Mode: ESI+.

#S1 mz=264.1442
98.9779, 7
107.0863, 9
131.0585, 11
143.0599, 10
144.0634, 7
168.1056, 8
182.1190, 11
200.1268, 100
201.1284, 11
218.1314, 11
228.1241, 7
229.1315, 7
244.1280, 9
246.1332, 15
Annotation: Tentative composition C11H22NO6+. (p = 0.53). It comes off at 0.4 min.
Annotated peaks: 107.0863: C8H11+ loss of C3H11NO6; 182.1190: C10H16NO2+ loss of CH6O4; 200.1268: C10H18NO3+ loss of CH2O2 + H2O; 228.1241: C11H18NO4+ loss of 2 H2O; 246.1332: C11H20NO5+ loss of H2O

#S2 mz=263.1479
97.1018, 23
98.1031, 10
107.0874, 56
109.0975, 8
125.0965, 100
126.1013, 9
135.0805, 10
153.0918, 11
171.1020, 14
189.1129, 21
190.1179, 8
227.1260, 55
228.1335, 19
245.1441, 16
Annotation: Probably MG 9:1;O2, C12H22O6, as [M+H]+. (p = 0.73). It comes off at 3.3 min.
Annotated peaks: 97.1018: C7H13+ loss of C5H10O6; 125.0965: C8H13O+ loss of C4H10O5; 135.0805: C9H11O+ loss of C3H12O5; 153.0918: C9H13O2+ loss of C3H10O4; 171.1020: C9H15O3+ loss of C3H8O3; 189.1129: C9H17O4+ loss of C3H6O2; 227.1260: C12H19O4+ loss of 2 H2O

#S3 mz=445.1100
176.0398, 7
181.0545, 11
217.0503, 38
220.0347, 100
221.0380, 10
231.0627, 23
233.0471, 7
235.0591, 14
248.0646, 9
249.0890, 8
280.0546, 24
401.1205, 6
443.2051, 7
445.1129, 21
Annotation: C20H22NaO10+; most likely C20H22O10 as [M+Na]+. No structure assigned. This ion alone may not settle the call. (p = 0.80). It comes off at 3.5 min.
Annotated peaks: 217.0503: C12H9O4+; 401.1205: C19H22NaO8+ loss of CO2; 445.1129: precursor

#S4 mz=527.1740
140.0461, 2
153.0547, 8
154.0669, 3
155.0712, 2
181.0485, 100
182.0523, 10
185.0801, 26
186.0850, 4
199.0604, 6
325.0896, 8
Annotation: [M+H]+ of C24H30O13; a weak lead is COc1cc(C(=O)OCC2OC(Oc3cc(OC)c(OC)c(OC)c3)C(O)C(O)C2O)cc(OC)c1O or something close to it. Class: Tannins. (p = 0.53). It comes off at 3.6 min.
Chance of each structure for C24H30O13 [M+H]+: COc1cc(C(=O)OCC2OC(Oc3cc(OC)c(OC)c(OC)c3)C(O)C(O)C2O)cc(OC)c1O: 0.12; COc1cc(OC)c(OC2OC(COC(=O)c3cc(OC)c(O)c(OC)c3)C(O)C(O)C2O)c(OC)c1 (in silico): 0.04; other: 0.84
Annotated peaks: 153.0547: C8H9O3+; 181.0485: C9H9O4+; 185.0801: C9H13O4+; 199.0604: C9H11O5+; 325.0896: C15H17O8+

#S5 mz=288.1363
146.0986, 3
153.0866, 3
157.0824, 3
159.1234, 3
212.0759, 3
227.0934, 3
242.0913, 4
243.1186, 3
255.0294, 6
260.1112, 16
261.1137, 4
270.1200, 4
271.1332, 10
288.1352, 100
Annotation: Not annotated. It comes off at 3.6 min.

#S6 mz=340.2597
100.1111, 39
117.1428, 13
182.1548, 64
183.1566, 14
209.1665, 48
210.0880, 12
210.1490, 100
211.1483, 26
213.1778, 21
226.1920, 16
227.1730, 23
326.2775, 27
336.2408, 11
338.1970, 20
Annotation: Tentative composition C18H34N3O3+. (p = 0.61). It comes off at 3.6 min.
Chance of each structure for C18H33N3O3 [M+H]+: O=C1CCCCCNC(=O)CCCCC(=O)NCCCCCCN1 (in silico): 0.23; other: 0.77
Annotated peaks: 100.1111: C6H14N+; 182.1548: C11H20NO+ loss of C7H14N2O2; 209.1665: C12H21N2O+ loss of C6H13NO2; 210.1490: C12H20NO2+ loss of C6H14N2O; 211.1483: C16H19+ loss of C2H15N3O3; 226.1920: C12H24N3O+ loss of C6H10O2; 227.1730: C12H23N2O2+ loss of C6H11NO

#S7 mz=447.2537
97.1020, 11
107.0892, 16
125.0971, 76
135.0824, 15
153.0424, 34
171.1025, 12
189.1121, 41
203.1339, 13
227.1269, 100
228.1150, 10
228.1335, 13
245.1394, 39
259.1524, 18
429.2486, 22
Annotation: [M+K]+ of C24H40O5; a weak lead is cholic acid, CC(CCC(=O)O)C1CCC2C3C(O)CC4CC(O)CCC4(C)C3CC(O)C12C or something close to it. This ion alone may not settle the call. (p = 0.55). It comes off at 5.2 min.
Annotated peaks: 97.1020: C7H13+; 125.0971: C8H13O+; 171.1025: C9H15O3+; 189.1121: C9H17O4+; 227.1269: C12H19O4+; 245.1394: C12H21O5+; 259.1524: C13H23O5+ loss of C11H17K

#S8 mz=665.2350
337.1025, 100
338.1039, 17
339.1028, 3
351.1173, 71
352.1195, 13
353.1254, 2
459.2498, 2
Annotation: Tentative formulas, best first: C37H38NaO10+ (100% of fragment height). It comes off at 5.9 min.

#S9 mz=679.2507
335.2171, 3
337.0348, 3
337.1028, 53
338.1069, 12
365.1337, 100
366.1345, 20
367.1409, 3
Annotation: Tentative formulas, best first: C38H40NaO10+ (97% of fragment height). It comes off at 6.1 min.

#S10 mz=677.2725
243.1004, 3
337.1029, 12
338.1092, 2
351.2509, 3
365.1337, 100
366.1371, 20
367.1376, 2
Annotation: Tentative formulas, best first: C41H41O9+ (95% of fragment height); C29H45N2O16+ (100% of fragment height). It comes off at 6.3 min.

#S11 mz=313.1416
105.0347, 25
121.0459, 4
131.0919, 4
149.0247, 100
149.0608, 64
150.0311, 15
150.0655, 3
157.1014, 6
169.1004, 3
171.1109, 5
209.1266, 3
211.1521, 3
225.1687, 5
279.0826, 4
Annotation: C19H21O4+; most likely C19H20O4 as [M+H]+. No structure assigned. (p = 0.92). It comes off at 6.3 min.
Annotated peaks: 105.0347: C7H5O+; 149.0608: C9H9O2+ loss of C10H12O2; 157.1014: C12H13+ loss of C7H8O4

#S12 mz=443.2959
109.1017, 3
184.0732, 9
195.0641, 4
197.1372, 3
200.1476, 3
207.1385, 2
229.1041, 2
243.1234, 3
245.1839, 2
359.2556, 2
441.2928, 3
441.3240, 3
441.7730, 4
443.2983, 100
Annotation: By mass alone: 109.1017 C8H13+. It comes off at 6.4 min.

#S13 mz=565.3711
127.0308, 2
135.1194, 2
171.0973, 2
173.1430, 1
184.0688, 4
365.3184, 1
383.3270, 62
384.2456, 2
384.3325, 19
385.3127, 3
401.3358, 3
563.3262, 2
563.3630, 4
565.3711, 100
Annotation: C30H54NaO8+; most likely C30H54O8 as [M+Na]+. No structure assigned. This ion alone may not settle the call. (p = 0.89). It comes off at 6.7 min.
Annotated peaks: 401.3358: C25H46NaO2+ loss of C5H8O6; 565.3711: precursor

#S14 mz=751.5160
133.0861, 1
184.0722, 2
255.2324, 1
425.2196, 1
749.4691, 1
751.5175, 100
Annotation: Tentative composition C38H76N2O10P+. A better scan would help confirm this. (p = 0.72). It comes off at 6.8 min.
Annotated peaks: 184.0722: C5H15NO4P+; 255.2324: C16H31O2+; 751.5175: precursor

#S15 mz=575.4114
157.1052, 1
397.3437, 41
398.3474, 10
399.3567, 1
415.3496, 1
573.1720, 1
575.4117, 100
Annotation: A weak lead: SM 25:2;O2, C30H59N2O6P, [M+H]+. A better scan would help confirm this. (p = 0.67). It comes off at 6.8 min.

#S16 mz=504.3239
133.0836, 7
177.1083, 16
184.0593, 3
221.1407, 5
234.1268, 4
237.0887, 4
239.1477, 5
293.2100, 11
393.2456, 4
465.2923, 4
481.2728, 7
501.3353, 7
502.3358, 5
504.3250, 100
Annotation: Tentative composition C29H47NO4P+. This ion alone may not settle the call. It comes off at 7.0 min.

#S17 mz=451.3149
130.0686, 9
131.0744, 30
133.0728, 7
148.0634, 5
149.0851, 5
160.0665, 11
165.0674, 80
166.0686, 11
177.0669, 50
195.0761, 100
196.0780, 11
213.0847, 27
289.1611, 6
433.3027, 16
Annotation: C25H43N2O5+; most likely C25H42N2O5 as [M+H]+. No structure assigned. Class: Benzene and substituted derivatives. (p = 0.81). It comes off at 7.0 min.
Chance of each structure for C25H42N2O5 [M+H]+: CCCCCCCCCCCCCCCC(=O)NC(CO)C(O)c1ccc([N+](=O)[O-])cc1: 0.17; other: 0.83
Annotated peaks: 177.0669: C9H9N2O2+; 195.0761: C9H11N2O3+; 213.0847: C9H13N2O4+; 433.3027: C25H41N2O4+ loss of H2O

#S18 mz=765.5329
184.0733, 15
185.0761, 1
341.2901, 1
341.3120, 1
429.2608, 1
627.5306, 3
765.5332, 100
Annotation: C39H78N2O10P+; most likely C39H74NO10P as [M+NH4]+. No structure assigned. A better scan would help confirm this. (p = 0.71). It comes off at 7.1 min.
Annotated peaks: 184.0733: C5H15NO4P+; 627.5306: C36H71N2O6+ loss of C3H7O4P; 765.5332: precursor

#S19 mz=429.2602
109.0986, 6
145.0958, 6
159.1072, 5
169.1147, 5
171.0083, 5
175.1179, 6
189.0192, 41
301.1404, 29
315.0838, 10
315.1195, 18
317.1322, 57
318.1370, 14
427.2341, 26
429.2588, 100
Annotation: Ion formula C24H38NaO5+; adduct and structure open. It comes off at 7.3 min.

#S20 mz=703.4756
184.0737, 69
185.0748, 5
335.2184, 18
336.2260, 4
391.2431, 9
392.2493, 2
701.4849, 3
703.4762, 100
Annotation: Probably PE-Cer 33:0;O3, C35H73N2O7P, as [M+K]+. This ion alone may not settle the call. (p = 0.71). It comes off at 7.6 min.

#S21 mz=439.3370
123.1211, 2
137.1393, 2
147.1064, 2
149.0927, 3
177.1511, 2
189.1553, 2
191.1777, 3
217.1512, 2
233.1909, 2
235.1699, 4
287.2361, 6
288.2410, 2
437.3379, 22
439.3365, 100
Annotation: No annotation. It comes off at 8.0 min.

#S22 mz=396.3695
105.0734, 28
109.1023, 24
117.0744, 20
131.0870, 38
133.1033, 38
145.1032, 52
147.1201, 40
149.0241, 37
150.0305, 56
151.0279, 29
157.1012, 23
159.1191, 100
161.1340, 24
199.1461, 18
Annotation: By mass alone: 157.1012 C12H13+, 109.1023 C8H13+. It comes off at 8.3 min.

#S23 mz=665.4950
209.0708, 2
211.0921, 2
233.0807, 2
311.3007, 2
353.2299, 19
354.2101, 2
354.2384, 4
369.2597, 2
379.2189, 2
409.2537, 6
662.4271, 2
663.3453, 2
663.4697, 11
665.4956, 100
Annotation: Tentative composition C37H70NaO8+. This ion alone may not settle the call. (p = 0.64). It comes off at 8.5 min.
Annotated peaks: 211.0921: C9H16NaO4+; 233.0807: C13H13O4+; 409.2537: C21H38NaO6+; 665.4956: precursor

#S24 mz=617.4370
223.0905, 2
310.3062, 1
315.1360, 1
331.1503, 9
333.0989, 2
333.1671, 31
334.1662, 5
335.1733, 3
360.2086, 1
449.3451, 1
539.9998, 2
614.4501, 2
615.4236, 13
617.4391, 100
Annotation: Tentative composition C35H62NaO7+. (p = 0.60). It comes off at 8.7 min.
Annotated peaks: 449.3451: C24H49O7+ loss of C11H13Na; 617.4391: precursor

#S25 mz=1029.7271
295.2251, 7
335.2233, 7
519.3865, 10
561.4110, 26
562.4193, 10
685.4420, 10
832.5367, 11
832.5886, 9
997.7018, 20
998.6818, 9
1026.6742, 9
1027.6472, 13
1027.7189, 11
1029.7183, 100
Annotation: Neutral losses: CH5N to 998.6818, CH4O to 997.7018. It comes off at 8.8 min.

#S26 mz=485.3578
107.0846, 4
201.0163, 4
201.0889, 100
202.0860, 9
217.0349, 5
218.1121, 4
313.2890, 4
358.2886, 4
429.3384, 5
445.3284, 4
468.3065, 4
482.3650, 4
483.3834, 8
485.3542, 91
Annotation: Tentative formulas, best first: C26H49N2O6+ (69% of fragment height). It comes off at 8.8 min.

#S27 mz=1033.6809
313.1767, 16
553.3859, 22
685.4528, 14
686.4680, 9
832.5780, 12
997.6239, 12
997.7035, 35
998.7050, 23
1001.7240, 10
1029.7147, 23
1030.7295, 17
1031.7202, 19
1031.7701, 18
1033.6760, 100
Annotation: Neutral losses: HCl to 997.7035. It comes off at 8.8 min.

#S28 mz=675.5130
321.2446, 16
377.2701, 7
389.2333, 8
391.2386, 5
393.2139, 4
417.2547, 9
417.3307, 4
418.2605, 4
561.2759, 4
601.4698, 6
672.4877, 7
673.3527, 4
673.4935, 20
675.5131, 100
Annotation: Tentative composition C39H72NaO7+. This ion alone may not settle the call. It comes off at 8.9 min.

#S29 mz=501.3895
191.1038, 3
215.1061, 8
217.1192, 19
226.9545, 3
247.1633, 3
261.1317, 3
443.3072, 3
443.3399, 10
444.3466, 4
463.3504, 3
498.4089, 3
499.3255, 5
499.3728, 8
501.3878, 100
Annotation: Tentative formulas, best first: C27H53N2O6+ (79% of fragment height). It comes off at 9.0 min.

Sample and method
Source given for the study: animalia
Acquired on: maXis
Preparation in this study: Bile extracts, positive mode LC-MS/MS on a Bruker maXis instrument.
Method: positive mode LC-MS/MS, maXis
Material: bile
Data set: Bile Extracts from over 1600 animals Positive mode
Keywords: Bile Acids, Animals, Bile Salts
